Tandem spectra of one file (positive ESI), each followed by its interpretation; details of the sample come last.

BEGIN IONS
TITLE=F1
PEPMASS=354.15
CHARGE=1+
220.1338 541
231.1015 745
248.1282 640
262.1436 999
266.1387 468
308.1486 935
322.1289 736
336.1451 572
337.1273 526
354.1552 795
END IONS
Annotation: Probably not a sample metabolite as such: calcium adduct ion, CaC12H30N2O5S+. Confidence 0.68. Retention 4.9 min.

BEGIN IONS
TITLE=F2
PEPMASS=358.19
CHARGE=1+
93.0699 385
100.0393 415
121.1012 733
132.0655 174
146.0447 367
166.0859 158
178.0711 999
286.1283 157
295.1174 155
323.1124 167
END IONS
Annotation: Low-mass fragments fit 146.0447 C5H8NO4+, 132.0655 C5H10NO3+, 121.1012 C9H13+, 100.0393 C4H6NO2+, 93.0699 C7H9+. Retention 4.9 min.

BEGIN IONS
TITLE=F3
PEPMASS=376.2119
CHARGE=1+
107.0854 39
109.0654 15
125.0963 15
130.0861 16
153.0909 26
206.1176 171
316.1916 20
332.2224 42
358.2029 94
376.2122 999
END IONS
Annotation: Low-mass fragments fit 130.0861 C6H12NO2+, 125.0963 C8H13O+, 109.0654 C7H9O+, 107.0854 C8H11+. Retention 5.0 min.

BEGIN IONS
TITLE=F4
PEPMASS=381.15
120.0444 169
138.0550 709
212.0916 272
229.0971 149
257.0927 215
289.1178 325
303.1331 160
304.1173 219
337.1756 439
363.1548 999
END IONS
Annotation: Low-mass fragments fit 138.0550 C7H8NO2+. Retention 5.0 min.

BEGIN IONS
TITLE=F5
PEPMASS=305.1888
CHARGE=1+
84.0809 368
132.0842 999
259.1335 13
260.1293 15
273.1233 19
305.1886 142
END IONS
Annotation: Low-mass fragments fit 84.0809 C5H10N+. Often a marker: 84.0809 (lysine or pipecolate immonium); isomers are possible. Retention 5.0 min.

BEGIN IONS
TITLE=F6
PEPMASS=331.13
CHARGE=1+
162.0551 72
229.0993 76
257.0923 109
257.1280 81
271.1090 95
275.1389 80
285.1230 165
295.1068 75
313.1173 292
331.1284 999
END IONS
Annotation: Unknown. Retention 5.0 min.

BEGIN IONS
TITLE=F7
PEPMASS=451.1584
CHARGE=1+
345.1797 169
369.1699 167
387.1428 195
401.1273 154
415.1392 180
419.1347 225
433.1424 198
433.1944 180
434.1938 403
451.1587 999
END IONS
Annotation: Not annotated. Retention 5.1 min.

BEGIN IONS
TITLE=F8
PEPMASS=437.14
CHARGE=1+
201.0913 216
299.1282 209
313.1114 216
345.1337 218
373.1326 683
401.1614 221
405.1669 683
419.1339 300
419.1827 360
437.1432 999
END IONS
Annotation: Unknown. Retention 5.1 min.

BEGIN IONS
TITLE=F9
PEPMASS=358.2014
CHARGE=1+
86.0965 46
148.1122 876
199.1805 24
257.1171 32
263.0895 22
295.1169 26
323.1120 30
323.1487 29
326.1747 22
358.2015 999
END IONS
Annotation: Low-mass fragments fit 148.1122 C10H14N+, 86.0965 C5H12N+. Retention 5.1 min.

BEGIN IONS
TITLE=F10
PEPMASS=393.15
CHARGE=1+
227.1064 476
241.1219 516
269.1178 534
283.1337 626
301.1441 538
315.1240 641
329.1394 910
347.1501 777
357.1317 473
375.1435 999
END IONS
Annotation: Not annotated. Retention 5.2 min.

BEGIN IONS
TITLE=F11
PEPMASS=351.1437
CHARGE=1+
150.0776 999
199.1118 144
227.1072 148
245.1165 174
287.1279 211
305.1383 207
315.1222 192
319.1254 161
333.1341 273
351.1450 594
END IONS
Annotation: Low-mass fragments fit 150.0776 C6H8N5+. Retention 5.2 min.

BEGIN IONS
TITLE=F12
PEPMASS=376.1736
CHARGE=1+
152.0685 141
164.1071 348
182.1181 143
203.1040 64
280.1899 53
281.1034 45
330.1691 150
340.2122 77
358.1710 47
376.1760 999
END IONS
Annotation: Low-mass fragments fit 164.1071 C10H14NO+. Retention 5.2 min.

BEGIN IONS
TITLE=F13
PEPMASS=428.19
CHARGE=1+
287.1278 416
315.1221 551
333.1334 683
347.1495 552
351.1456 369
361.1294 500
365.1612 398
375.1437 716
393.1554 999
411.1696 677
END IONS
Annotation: No annotation. Retention 5.3 min.

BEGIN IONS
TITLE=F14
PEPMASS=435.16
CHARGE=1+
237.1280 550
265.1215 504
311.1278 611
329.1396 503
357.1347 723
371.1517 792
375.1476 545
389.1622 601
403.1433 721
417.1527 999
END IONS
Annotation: No annotation. Retention 5.3 min.

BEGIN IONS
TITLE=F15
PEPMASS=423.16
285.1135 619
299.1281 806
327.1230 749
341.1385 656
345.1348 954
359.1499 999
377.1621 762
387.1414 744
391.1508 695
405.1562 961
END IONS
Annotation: Probably not a sample metabolite as such: calcium adduct ion, CaC16H33NO7S+. Confidence 0.82. Retention 5.4 min.

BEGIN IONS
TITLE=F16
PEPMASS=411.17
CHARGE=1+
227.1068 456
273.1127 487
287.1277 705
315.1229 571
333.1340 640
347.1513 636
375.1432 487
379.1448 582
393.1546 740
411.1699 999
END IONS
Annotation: Probably not a sample metabolite as such: calcium adduct ion, CaC16H34NO6Cl+. Confidence 0.74. Retention 5.4 min.

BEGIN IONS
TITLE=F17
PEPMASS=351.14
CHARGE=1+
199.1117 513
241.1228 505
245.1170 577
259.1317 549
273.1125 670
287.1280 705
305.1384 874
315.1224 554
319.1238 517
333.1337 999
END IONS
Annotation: Probably not a sample metabolite as such: calcium adduct ion, CaC18H28O2Cl+. Confidence 0.52. Retention 5.4 min.

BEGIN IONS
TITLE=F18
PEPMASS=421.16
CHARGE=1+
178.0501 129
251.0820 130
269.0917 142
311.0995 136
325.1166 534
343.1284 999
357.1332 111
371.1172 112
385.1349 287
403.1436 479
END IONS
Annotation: Unknown. Retention 5.4 min.

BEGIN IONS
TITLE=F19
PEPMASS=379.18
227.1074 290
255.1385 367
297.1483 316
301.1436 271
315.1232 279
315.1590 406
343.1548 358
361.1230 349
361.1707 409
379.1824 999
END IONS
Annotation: Probably not a sample metabolite as such: calcium adduct ion, CaC16H34NO4Cl+. Confidence 0.53. Retention 5.5 min.

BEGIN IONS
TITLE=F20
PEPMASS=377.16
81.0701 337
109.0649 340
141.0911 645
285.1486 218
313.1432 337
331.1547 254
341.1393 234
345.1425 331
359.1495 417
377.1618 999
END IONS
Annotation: Low-mass fragments fit 141.0911 C8H13O2+, 109.0649 C7H9O+, 81.0701 C6H9+. Retention 5.5 min.

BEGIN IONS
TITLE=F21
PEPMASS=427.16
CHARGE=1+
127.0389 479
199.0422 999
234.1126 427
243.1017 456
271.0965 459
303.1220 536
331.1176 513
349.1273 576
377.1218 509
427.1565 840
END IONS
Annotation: Low-mass fragments fit 127.0389 C6H7O3+. Retention 5.6 min.

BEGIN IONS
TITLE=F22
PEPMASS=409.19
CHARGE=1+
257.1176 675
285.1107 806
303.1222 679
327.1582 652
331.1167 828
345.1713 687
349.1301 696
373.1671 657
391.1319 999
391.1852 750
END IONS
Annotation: Probably not a sample metabolite as such: calcium adduct ion, CaC17H36NO5Cl+. Confidence 0.70. Retention 5.6 min.

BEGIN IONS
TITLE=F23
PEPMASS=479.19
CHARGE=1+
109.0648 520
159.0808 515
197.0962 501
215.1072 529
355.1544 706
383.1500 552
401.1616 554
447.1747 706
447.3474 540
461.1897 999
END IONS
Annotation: Low-mass fragments fit 109.0648 C7H9O+. Retention 5.7 min.

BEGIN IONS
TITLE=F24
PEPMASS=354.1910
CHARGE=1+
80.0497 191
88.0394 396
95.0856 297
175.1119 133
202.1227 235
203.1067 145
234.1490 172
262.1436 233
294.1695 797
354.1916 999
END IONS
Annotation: Low-mass fragments fit 95.0856 C7H11+, 88.0394 C3H6NO2+, 80.0497 C5H6N+. Retention 5.7 min.

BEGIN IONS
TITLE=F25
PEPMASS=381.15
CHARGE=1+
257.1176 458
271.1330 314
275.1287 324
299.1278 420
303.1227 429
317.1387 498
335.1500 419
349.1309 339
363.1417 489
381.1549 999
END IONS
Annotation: Probably not a sample metabolite as such: calcium adduct ion, CaC14H31NO6S+. Confidence 0.60. Retention 5.7 min.

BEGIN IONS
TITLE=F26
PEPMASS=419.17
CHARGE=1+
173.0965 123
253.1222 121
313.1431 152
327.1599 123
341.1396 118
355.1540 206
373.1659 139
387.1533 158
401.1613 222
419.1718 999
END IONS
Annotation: No confident match or formula. Retention 5.7 min.

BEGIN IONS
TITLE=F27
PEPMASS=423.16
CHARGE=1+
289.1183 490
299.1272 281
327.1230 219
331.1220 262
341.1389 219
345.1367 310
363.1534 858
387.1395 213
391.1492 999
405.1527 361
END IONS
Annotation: Probably not a sample metabolite as such: calcium adduct ion, CaC16H33NO7S+. Confidence 0.58. Retention 5.8 min.

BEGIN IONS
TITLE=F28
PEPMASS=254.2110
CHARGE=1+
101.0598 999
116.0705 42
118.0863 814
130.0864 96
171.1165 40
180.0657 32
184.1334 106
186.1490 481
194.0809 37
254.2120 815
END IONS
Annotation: Low-mass fragments fit 130.0864 C6H12NO2+, 118.0863 C5H12NO2+, 101.0598 C5H9O2+. Retention 5.8 min.

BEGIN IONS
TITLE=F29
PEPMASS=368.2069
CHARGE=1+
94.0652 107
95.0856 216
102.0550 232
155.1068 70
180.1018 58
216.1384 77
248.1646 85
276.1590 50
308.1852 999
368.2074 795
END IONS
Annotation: Low-mass fragments fit 155.1068 C9H15O2+, 102.0550 C4H8NO2+, 95.0856 C7H11+, 94.0652 C6H8N+. Retention 5.8 min.

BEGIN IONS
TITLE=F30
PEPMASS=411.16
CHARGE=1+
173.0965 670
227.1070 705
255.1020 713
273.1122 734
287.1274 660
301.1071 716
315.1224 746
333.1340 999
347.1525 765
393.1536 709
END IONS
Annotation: Probably not a sample metabolite as such: calcium adduct ion, CaC15H33NO7S+. Confidence 0.72. Retention 5.8 min.

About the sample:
Source given for the study: environmental samples
MS platform: Q Exactive
Preparation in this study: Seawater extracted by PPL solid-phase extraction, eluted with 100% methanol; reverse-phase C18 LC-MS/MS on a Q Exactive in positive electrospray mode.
Sample metadata: latitude and longitude as deposited: 34.85 N, 121.57 W; material: seawater dissolved organic matter; method: C18 reverse phase, positive ESI, Q Exactive; extract: PPL solid-phase extraction, methanol elution
Data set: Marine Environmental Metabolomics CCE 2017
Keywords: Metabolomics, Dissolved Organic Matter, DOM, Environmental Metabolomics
